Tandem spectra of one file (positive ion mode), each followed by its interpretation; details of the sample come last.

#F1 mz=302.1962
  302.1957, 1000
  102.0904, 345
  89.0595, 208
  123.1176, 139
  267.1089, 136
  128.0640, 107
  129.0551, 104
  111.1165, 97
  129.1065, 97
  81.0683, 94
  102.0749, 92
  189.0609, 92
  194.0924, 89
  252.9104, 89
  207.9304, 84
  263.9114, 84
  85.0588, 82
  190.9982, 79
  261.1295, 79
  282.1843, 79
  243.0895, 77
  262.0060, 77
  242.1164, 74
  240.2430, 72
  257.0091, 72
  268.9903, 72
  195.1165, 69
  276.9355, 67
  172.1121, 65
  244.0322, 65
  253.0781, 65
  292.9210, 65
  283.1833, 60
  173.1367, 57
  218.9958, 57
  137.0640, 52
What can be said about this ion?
Best ion formula, uncertain: C15H28NO5+. tR 1.3 min.

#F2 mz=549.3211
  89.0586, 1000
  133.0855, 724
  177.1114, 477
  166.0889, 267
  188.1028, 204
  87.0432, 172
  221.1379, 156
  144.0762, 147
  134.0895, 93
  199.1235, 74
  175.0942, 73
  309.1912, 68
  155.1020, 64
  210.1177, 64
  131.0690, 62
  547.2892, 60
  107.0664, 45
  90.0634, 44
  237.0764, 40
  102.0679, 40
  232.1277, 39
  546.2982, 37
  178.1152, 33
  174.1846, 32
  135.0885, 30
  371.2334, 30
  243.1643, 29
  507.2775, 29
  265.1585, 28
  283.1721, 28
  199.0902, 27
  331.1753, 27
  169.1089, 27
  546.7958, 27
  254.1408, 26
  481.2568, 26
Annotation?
Small ions: 133.0855 C6H13O3+, 89.0586 C4H9O2+, 87.0432 C4H7O2+. No confident formula. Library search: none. tR 2.8 min.

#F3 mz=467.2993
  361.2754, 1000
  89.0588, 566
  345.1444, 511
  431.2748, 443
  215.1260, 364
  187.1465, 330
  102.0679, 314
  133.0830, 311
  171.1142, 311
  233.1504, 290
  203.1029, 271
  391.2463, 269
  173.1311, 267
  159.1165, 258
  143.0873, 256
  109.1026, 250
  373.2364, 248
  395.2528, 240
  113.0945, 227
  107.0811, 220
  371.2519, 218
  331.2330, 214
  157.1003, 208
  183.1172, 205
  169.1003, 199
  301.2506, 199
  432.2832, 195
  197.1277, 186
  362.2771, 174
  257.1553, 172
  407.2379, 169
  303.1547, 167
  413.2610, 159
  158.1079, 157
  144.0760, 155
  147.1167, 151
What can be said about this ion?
Best ion formula, uncertain: C26H43O7+. tR 2.9 min.

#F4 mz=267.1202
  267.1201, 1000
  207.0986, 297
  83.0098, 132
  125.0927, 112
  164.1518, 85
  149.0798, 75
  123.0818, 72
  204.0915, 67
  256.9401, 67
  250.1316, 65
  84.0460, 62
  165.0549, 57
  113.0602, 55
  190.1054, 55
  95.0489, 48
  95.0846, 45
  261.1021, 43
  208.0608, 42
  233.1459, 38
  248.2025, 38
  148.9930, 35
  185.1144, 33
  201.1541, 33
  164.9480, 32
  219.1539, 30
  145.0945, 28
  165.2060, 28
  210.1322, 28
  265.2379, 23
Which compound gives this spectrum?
Best ion formula, uncertain: C12H20NaO5+. tR 3.0 min.

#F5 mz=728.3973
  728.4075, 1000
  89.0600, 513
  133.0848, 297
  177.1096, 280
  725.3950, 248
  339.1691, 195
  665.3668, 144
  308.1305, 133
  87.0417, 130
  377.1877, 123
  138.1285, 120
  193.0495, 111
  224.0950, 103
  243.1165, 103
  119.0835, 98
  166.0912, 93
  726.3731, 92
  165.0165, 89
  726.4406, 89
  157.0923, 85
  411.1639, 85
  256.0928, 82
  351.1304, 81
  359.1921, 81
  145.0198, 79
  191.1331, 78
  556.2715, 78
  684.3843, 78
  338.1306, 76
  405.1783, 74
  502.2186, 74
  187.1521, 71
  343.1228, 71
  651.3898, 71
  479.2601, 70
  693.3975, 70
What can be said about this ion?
Best ion formula, uncertain: C36H54N7O9+. This scan alone may not settle the call. tR 3.0 min.
Fragment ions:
  502.2186 = C27H34O9+•
  405.1783 = C24H25N2O4+
  377.1877 = C28H25O+
  343.1228 = C13H19N4O7+
  339.1691 = C20H23N2O3+
  308.1305 = C8H18N7O6+
  256.0928 = C11H10N7O+
  165.0165 = C8H5O4+
Ranked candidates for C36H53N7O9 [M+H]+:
  CC(C)CC1NC(=O)C(Cc2ccc(O)cc2)NC(=O)CNC(=O)C(CO)NC(=O)C2CCCN2C(=O)C2CCCN2C(=O)C(CC(C)C)NC1=O, p=14%
  Citrusin III, CC(C)CC1NC(=O)C2CCCN2C(=O)C(CO)NC(=O)CNC(=O)C(Cc2ccc(O)cc2)NC(=O)C2CCCN2C(=O)C(CC(C)C)NC1=O, p=7%
  none of these, p=79%

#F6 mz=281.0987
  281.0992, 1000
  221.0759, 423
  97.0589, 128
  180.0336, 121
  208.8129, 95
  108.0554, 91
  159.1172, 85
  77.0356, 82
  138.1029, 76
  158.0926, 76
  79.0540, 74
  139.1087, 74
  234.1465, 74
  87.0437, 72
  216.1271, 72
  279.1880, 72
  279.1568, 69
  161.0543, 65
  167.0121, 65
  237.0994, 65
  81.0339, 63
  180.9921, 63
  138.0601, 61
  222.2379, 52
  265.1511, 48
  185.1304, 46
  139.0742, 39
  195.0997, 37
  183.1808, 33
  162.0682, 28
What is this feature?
Best ion formula, uncertain: C12H18NaO6+. This scan alone may not settle the call. tR 3.0 min.

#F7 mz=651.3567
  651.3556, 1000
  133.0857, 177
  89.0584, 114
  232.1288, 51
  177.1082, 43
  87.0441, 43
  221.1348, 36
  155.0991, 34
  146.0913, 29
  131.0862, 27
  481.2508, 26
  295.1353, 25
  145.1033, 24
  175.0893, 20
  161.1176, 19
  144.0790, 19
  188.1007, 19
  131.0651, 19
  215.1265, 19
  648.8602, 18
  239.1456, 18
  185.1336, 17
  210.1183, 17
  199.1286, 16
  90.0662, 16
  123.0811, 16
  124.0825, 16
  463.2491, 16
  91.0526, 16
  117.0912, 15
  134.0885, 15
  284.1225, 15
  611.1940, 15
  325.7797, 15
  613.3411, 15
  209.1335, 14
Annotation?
Best ion formula, uncertain: C29H56NaO14+. Another ion of the same compound would help confirm this. tR 3.0 min.
Fragment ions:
  651.3556 = precursor
  613.3411 = C28H53O14+ (loss of CH3Na)
  215.1265 = C11H19O4+
  199.1286 = C9H20NaO3+
  133.0857 = C6H13O3+
  117.0912 = C6H13O2+
  89.0584 = C4H9O2+
  87.0441 = C4H7O2+

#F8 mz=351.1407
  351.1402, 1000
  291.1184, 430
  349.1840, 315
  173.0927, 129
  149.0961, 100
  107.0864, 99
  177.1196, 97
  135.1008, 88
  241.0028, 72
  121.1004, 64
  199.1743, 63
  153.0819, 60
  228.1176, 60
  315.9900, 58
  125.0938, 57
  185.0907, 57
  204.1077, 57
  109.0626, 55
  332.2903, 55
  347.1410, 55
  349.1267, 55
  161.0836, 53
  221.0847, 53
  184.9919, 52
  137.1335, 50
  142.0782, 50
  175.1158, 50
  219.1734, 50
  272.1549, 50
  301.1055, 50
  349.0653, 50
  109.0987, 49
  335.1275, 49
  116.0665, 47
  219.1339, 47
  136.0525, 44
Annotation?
Best ion formula, uncertain: C16H24NaO7+. tR 3.0 min.

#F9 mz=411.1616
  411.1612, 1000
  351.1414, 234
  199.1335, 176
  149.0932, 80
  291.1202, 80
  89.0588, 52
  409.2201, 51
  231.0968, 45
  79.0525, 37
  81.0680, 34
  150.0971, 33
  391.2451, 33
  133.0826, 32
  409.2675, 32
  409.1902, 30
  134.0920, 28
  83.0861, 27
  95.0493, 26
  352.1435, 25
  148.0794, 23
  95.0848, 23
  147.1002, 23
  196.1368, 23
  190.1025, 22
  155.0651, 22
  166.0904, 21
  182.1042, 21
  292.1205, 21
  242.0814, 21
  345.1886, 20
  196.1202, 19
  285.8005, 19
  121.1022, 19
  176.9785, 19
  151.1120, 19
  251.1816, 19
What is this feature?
Best ion formula, uncertain: C18H28NaO9+. tR 3.0 min.
Fragment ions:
  411.1612 = precursor
  351.1414 = C18H23O7+ (loss of H5NaO2)
  291.1202 = C16H19O5+
  231.0968 = C12H16NaO3+
  149.0932 = C8H14NaO+
  147.1002 = C7H15O3+
  95.0848 = C7H11+
  95.0493 = C6H7O+
  89.0588 = C4H9O2+

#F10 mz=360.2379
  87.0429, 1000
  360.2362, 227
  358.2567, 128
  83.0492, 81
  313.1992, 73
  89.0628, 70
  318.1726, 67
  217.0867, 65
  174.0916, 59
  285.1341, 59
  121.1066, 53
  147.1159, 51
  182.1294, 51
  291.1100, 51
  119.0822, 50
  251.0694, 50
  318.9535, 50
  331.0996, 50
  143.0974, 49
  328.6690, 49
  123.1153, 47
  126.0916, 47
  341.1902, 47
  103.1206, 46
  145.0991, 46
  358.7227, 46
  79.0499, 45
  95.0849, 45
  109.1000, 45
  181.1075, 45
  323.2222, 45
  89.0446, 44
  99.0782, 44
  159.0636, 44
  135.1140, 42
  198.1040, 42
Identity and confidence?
Best ion formula, uncertain: C18H34NO6+. tR 3.0 min.
Fragment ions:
  360.2362 = precursor
  313.1992 = C17H29O5+ (loss of CH5NO)
  159.0636 = C7H11O4+
  147.1159 = C11H15+
  123.1153 = C9H15+
  109.1000 = C8H13+
  95.0849 = C7H11+
  87.0429 = C4H7O2+
  83.0492 = C5H7O+

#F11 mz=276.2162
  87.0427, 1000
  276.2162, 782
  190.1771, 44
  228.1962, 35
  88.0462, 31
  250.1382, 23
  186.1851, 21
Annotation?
Best ion formula, uncertain: C14H30NO4+. This scan alone may not settle the call. tR 3.1 min.
Fragment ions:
  276.2162 = precursor
  87.0427 = C4H7O2+

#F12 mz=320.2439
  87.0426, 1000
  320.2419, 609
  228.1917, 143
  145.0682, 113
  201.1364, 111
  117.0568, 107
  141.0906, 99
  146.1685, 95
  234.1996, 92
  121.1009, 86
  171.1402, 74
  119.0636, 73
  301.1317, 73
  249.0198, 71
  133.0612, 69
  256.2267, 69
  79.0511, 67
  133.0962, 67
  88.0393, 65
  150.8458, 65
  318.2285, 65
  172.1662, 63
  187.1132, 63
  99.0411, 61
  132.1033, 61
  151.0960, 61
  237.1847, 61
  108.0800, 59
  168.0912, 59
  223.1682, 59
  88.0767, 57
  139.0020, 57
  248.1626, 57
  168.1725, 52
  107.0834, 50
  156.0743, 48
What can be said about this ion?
Small ions: 108.0800 C7H10N+, 88.0393 C3H6NO2+. No confident formula. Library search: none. tR 3.1 min.

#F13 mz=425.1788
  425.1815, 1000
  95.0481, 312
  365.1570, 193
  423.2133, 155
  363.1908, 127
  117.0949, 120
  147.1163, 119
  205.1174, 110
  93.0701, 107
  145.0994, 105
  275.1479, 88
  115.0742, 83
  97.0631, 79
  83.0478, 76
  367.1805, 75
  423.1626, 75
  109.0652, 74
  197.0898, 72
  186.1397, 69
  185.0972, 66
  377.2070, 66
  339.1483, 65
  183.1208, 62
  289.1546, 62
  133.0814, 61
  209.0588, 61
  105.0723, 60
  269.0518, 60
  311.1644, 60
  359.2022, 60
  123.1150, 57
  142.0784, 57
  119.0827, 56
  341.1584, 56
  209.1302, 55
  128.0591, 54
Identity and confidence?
Losses from the precursor: C2H4O2 to 365.1570. Small ions: 147.1163 C11H15+. No confident formula. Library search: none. tR 3.1 min.

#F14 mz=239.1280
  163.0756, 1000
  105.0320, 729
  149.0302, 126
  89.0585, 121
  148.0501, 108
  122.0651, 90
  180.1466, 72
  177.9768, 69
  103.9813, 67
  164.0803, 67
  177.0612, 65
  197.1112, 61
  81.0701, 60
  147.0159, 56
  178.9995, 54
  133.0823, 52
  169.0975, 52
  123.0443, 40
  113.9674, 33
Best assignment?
Ion formula C13H19O4+; adduct and structure open. This scan alone may not settle the call. tR 3.2 min.

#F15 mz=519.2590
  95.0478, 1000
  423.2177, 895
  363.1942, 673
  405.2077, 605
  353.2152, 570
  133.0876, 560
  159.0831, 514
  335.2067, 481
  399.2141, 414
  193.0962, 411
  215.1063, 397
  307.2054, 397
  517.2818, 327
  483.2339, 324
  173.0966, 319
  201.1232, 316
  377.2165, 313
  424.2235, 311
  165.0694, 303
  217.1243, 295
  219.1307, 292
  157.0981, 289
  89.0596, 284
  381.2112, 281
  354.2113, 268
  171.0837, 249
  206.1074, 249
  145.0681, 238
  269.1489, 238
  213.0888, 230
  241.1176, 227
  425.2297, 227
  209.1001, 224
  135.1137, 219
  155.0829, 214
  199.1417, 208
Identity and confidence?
Small ions: 165.0694 C13H9+, 89.0596 C4H9O2+. No confident formula. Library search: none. tR 3.2 min.

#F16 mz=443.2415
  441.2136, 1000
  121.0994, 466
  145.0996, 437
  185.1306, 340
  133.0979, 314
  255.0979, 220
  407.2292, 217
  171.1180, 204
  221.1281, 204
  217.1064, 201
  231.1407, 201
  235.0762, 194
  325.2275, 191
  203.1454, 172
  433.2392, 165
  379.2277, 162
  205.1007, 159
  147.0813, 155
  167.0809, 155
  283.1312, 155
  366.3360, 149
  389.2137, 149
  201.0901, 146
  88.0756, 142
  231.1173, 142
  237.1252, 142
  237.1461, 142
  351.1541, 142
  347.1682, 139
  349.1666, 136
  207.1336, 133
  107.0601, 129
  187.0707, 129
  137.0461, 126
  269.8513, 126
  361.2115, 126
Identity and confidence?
Best ion formula, uncertain: C26H35O6+. Some main peaks are unassigned, so the spectrum may be mixed. tR 3.4 min.

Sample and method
Species: Homo sapiens
Mass spectrometer: maXis
Study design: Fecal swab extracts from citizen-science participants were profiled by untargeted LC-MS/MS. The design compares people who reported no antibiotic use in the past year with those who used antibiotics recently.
Material: feces (swab extract)
Extract: 90% ethanol
Method: RP C18 LC-MS/MS positive, maXis qTOF
Project: AMG 500 antibiotics 09222016
